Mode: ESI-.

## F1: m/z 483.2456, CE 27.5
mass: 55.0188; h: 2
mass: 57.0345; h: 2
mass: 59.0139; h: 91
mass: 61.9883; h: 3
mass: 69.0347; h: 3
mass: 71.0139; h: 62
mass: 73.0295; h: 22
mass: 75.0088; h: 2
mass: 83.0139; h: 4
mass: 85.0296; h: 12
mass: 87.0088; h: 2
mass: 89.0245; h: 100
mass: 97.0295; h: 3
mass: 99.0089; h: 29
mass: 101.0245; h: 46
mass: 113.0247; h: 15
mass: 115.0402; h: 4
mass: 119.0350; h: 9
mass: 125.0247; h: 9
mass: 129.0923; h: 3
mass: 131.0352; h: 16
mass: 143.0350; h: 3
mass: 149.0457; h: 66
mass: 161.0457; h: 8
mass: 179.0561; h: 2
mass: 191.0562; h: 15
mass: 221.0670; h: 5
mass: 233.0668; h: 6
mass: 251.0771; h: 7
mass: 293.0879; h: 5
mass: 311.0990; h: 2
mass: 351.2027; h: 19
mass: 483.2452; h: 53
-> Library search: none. Formula: undetermined. Losses from the precursor: C5H8O4 to 351.2027. Low-mass fragments fit 131.0352 C5H7O4-, 125.0247 C6H5O3-, 113.0247 C5H5O3-, 101.0245 C4H5O3-, 99.0089 C4H3O3-, 89.0245 C3H5O3-, 85.0296 C4H5O2-, 73.0295 C3H5O2-, 71.0139 C3H3O2-, 59.0139 C2H3O2-.

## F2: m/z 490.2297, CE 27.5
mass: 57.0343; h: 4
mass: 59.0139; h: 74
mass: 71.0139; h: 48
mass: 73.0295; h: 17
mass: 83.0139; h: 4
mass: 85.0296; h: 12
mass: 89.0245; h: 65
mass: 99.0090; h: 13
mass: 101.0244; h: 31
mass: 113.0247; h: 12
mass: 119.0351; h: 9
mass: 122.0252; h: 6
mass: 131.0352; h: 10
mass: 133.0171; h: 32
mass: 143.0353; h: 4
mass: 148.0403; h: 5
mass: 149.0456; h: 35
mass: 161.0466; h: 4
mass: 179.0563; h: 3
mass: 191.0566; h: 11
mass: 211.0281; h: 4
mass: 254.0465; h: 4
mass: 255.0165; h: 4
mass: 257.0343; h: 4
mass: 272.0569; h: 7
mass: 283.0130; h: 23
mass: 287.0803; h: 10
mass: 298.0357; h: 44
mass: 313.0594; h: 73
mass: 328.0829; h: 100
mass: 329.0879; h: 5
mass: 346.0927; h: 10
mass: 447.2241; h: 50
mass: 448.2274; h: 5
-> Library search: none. Formula: undetermined. Losses from the precursor: HNCO to 447.2241. Low-mass fragments fit 131.0352 C5H7O4-, 113.0247 C5H5O3-, 101.0244 C4H5O3-, 99.0090 C4H3O3-, 89.0245 C3H5O3-, 85.0296 C4H5O2-, 73.0295 C3H5O2-, 71.0139 C3H3O2-, 59.0139 C2H3O2-.

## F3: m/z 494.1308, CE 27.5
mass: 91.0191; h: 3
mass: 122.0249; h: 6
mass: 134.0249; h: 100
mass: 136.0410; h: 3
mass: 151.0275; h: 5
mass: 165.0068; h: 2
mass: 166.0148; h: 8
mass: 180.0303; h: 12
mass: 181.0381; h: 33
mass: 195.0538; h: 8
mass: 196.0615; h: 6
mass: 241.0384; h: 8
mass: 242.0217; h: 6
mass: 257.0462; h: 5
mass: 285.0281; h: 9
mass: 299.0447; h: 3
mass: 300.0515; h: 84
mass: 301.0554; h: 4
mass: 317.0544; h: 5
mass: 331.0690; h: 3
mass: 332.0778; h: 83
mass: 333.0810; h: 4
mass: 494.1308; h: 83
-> [M-H]- of C22H25NO12; a weak lead is COC(=O)c1ccc(O)c(OC)c1NC(=O)c1cc(O)ccc1OC1OC(CO)C(O)C(O)C1O or something close to it. (p = 0.51).
Peak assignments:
  494.1308 = C22H24NO12- precursor
  332.0778 = C16H14NO7-
  300.0515 = C15H10NO6-
  257.0462 = C14H9O5-
  196.0615 = C9H10NO4-
  181.0381 = C8H7NO4-•
  180.0303 = C8H6NO4-
  166.0148 = C7H4NO4-
  134.0249 = C7H4NO2-
  122.0249 = C6H4NO2-

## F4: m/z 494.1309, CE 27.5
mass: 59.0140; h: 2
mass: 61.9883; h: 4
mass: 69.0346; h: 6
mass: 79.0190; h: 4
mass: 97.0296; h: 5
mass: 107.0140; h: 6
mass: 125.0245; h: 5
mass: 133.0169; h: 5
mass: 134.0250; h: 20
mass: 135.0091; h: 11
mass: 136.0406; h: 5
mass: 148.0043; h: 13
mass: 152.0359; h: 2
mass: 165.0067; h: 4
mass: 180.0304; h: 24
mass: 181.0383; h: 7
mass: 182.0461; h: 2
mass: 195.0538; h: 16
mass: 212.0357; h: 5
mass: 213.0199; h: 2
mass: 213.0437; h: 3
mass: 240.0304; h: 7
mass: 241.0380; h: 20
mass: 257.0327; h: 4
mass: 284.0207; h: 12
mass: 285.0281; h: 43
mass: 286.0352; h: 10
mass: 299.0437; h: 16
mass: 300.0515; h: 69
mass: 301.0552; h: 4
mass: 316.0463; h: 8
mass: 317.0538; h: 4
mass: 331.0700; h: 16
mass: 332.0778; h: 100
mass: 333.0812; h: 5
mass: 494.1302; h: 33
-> [M-H]- of C22H25NO12; a weak lead is COC(=O)c1ccc(O)c(OC)c1NC(=O)c1cc(O)ccc1OC1OC(CO)C(O)C(O)C1O or something close to it. (p = 0.51).
Peak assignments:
  494.1302 = C22H24NO12- precursor
  332.0778 = C16H14NO7-
  331.0700 = C16H13NO7-•
  316.0463 = C15H10NO7-
  300.0515 = C15H10NO6-
  299.0437 = C15H9NO6-•
  286.0352 = C14H8NO6-
  241.0380 = C13H7NO4-•
  195.0538 = C9H9NO4-•
  180.0304 = C8H6NO4-
  136.0406 = C7H6NO2-
  134.0250 = C7H4NO2-
  125.0245 = C6H5O3-
  97.0296 = C5H5O2-
  69.0346 = C4H5O-

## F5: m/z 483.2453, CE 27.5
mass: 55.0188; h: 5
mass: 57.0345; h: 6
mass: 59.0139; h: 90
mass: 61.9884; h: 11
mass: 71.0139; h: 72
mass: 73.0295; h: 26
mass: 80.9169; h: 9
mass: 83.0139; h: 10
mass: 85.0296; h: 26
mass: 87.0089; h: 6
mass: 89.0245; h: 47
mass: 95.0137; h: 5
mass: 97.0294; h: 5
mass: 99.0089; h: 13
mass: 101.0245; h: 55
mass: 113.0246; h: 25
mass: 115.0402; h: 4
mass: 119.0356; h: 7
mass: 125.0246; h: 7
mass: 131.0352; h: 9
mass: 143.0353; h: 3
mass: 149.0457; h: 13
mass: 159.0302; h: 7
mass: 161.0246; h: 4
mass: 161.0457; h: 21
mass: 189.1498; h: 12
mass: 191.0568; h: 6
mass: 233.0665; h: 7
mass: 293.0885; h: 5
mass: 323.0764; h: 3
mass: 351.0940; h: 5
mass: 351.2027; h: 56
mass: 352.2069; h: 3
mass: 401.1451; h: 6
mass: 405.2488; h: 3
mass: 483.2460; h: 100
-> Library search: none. Formula candidates: C21H39O12- (score 0.69, explains 93%). Under C21H39O12-: assigned ions: 351.2027 C16H31O8-, 293.0885 C11H17O9-, 233.0665 C9H13O7-, 191.0568 C7H11O6-, 189.1498 C10H21O3-, 161.0457 C6H9O5-, 159.0302 C6H7O5-, 149.0457 C5H9O5-, 131.0352 C5H7O4-, 125.0246 C6H5O3-, 119.0356 C4H7O4-, 115.0402 C5H7O3-, 113.0246 C5H5O3-, 101.0245 C4H5O3-, 99.0089 C4H3O3-, 97.0294 C5H5O2-, 95.0137 C5H3O2-, 89.0245 C3H5O3-, 87.0089 C3H3O3-, 85.0296 C4H5O2-, 83.0139 C4H3O2-, 73.0295 C3H5O2-, 71.0139 C3H3O2-, 59.0139 C2H3O2-, 57.0345 C3H5O-, 55.0188 C3H3O-. Losses from the precursor: C5H8O4 to 351.2027.

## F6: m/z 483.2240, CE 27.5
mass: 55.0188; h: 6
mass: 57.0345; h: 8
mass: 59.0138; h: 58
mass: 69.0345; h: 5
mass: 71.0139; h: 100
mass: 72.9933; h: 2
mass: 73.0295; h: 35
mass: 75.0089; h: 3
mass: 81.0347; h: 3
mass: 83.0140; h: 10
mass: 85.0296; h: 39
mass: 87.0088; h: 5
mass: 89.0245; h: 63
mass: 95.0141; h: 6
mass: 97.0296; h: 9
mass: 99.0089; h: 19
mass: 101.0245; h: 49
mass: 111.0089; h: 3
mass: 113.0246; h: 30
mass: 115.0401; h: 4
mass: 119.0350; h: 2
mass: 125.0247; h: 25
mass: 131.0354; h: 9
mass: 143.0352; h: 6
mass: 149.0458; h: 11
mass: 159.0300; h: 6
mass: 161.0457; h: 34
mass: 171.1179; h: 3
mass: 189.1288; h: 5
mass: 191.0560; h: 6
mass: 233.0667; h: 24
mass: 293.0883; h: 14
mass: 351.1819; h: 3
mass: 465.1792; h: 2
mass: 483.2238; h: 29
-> Tentative composition C24H35O10-. (p = 0.64).
Peak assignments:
  483.2238 = C24H35O10- precursor
  293.0883 = C11H17O9-
  233.0667 = C9H13O7-
  191.0560 = C7H11O6-
  189.1288 = C13H17O-
  161.0457 = C6H9O5-
  159.0300 = C6H7O5-
  149.0458 = C5H9O5-
  143.0352 = C6H7O4-
  131.0354 = C5H7O4-
  125.0247 = C6H5O3-
  115.0401 = C5H7O3-
  113.0246 = C5H5O3-
  101.0245 = C4H5O3-
  99.0089 = C4H3O3-
  97.0296 = C5H5O2-
  95.0141 = C5H3O2-
  89.0245 = C3H5O3-
  87.0088 = C3H3O3-
  85.0296 = C4H5O2-
  83.0140 = C4H3O2-
  73.0295 = C3H5O2-
  71.0139 = C3H3O2-
  69.0345 = C4H5O-
  59.0138 = C2H3O2-
  57.0345 = C3H5O-
  55.0188 = C3H3O-

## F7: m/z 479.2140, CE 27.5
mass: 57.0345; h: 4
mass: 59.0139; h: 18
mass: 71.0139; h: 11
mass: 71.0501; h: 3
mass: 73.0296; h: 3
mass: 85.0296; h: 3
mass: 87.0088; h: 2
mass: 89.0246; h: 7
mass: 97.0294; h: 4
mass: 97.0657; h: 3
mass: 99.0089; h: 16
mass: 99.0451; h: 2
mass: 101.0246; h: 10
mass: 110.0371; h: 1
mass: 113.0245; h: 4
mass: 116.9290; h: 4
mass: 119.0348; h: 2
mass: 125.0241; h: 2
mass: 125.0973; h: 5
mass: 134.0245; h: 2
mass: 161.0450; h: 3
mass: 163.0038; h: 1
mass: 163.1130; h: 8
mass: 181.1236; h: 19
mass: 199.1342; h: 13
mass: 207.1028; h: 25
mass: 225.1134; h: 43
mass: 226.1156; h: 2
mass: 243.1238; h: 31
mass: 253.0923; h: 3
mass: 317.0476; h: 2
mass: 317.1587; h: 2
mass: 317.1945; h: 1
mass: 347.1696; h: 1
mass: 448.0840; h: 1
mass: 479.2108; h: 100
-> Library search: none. Formula candidates: C21H35O12- (score 0.85, explains 94%). Under C21H35O12-: main product ions: 253.0923 C9H17O8-, 243.1238 C12H19O5-, 225.1134 C12H17O4-, 207.1028 C12H15O3-, 199.1342 C11H19O3-, 181.1236 C11H17O2-, 163.1130 C11H15O-, 161.0450 C6H9O5-, 125.0973 C8H13O-, 125.0241 C6H5O3-, 113.0245 C5H5O3-, 101.0246 C4H5O3-, 99.0451 C5H7O2-, 99.0089 C4H3O3-, 97.0657 C6H9O-, 97.0294 C5H5O2-, 89.0246 C3H5O3-, 85.0296 C4H5O2-, 73.0296 C3H5O2-, 71.0501 C4H7O-, 71.0139 C3H3O2-, 59.0139 C2H3O2-, 57.0345 C3H5O-.

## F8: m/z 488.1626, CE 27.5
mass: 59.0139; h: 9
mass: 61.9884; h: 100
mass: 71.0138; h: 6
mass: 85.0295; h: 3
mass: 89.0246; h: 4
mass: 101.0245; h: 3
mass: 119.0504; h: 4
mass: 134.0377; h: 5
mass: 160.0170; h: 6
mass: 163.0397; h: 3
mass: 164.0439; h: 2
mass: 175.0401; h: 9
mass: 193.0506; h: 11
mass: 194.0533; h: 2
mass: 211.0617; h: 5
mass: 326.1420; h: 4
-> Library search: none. Formula candidates: C27H23FN3O5- (score 0.16, explains 97%). Low-mass fragments fit 71.0138 C3H3O2-, 59.0139 C2H3O2-.

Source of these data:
Species named by the depositors: Aconitum carmichaelii
Mass spectrometer: Q Exactive
Study: Reference metabolome of Aconitum carmichaelii, several tissues, redundant spectra removed
